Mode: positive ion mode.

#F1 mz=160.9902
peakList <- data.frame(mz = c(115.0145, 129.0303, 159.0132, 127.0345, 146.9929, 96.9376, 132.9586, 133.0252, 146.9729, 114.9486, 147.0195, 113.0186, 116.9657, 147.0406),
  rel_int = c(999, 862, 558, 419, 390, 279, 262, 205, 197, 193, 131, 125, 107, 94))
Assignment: Probably not a sample metabolite as such: magnesium adduct ion, MgC7H5OS+. RT = 467 s

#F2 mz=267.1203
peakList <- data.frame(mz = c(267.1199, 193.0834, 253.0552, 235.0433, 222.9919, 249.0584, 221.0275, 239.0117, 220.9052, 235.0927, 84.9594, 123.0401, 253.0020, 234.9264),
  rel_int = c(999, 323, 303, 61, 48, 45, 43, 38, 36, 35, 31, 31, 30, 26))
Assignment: Ion formula probably C12H20NaO5+. RT = 467 s

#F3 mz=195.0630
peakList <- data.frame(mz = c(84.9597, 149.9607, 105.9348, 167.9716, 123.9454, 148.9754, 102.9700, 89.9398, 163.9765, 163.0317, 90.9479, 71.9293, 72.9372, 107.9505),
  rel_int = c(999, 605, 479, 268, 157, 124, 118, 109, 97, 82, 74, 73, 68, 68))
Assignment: Likely inorganic or metal-containing ion. RT = 466 s

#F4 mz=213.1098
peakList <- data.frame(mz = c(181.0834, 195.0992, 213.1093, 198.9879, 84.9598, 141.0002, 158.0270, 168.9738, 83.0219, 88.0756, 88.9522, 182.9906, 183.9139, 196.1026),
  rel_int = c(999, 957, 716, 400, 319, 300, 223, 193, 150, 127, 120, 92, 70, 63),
  label = c("C8H14NaO3+", "C9H16NaO3+", "C9H18NaO4+ precursor", NA, NA, NA, NA, NA, NA, NA, NA, NA, NA, NA))
Assignment: Ion formula probably C9H18NaO4+. The call may need more than this one scan. RT = 466 s

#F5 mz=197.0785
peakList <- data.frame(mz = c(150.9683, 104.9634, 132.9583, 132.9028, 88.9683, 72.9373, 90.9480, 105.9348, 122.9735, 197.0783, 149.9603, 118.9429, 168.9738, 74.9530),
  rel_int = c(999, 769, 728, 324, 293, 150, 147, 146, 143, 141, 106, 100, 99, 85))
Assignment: Likely inorganic or metal-containing ion. RT = 466 s

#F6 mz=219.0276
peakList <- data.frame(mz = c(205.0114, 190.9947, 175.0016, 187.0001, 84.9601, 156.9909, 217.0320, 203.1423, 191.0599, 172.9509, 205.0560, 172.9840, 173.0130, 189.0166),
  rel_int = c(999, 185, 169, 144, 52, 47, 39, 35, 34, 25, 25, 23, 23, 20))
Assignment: Formula candidates: C5H8N4O4P+, score 0.20. RT = 467 s

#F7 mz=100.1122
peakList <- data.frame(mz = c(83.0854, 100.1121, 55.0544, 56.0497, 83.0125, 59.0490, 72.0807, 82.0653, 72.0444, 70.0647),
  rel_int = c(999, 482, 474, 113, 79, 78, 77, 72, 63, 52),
  label = c("C6H11+", "C6H14N+ precursor", "C4H7+", "C3H6N+", NA, NA, "C4H10N+", NA, NA, "C4H8N+"))
Assignment: Tentatively Cyclohexylamine, NC1CCCCC1 (C6H13N, [M+H]+). RT = 465 s.
Possible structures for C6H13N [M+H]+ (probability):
  Cyclohexylamine, NC1CCCCC1, p=62%
  not listed, p=38%

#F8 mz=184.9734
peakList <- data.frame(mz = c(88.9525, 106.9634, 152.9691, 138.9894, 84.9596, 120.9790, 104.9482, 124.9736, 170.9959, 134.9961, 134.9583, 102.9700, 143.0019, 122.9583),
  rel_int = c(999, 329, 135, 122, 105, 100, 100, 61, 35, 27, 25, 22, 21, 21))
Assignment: Likely inorganic or metal-containing ion. RT = 465 s

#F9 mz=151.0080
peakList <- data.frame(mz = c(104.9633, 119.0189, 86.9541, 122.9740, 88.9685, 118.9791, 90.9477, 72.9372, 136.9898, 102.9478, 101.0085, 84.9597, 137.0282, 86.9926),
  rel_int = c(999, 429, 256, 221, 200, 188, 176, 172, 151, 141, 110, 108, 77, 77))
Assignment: Likely inorganic or metal-containing ion. RT = 465 s

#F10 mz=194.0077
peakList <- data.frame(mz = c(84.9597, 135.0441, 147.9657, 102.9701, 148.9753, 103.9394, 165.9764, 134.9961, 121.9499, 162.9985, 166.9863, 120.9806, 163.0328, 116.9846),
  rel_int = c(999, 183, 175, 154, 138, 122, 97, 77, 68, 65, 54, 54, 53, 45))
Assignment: Likely inorganic or metal-containing ion. RT = 466 s

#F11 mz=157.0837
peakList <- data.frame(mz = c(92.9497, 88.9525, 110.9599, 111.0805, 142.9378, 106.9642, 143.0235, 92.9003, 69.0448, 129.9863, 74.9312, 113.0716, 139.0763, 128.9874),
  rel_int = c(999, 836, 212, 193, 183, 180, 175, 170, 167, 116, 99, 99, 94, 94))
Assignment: No annotation. RT = 465 s

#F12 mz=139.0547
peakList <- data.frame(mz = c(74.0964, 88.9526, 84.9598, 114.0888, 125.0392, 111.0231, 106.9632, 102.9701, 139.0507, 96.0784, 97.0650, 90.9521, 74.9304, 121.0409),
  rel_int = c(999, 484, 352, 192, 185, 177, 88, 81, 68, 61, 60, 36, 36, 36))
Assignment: Precursor loses C2H4 to 111.0231. RT = 465 s

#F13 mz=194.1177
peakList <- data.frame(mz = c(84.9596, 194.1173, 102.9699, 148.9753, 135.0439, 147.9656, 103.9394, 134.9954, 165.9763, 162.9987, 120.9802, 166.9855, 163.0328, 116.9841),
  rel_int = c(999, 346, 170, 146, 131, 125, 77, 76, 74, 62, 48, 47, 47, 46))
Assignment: Ion formula probably C11H16NO2+. The call may need more than this one scan. Some main peaks are unassigned, so the spectrum may be mixed. RT = 467 s

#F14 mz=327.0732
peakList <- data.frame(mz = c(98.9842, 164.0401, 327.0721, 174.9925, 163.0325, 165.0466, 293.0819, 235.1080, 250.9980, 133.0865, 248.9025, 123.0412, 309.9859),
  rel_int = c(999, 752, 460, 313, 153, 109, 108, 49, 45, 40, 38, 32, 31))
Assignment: Ion formula probably C16H15N4S2+. A better scan would help confirm this. RT = 466 s

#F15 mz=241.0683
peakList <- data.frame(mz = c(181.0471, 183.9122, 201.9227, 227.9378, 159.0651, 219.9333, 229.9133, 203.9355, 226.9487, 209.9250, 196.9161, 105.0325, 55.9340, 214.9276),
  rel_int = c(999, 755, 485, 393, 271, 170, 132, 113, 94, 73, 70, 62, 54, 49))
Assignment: Precursor loses C2H4O2 to 181.0471. RT = 467 s

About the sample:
Sample origin: Mus musculus
Acquired on: Q Exactive HF
Sample metadata: material: pancreatic islets
Title: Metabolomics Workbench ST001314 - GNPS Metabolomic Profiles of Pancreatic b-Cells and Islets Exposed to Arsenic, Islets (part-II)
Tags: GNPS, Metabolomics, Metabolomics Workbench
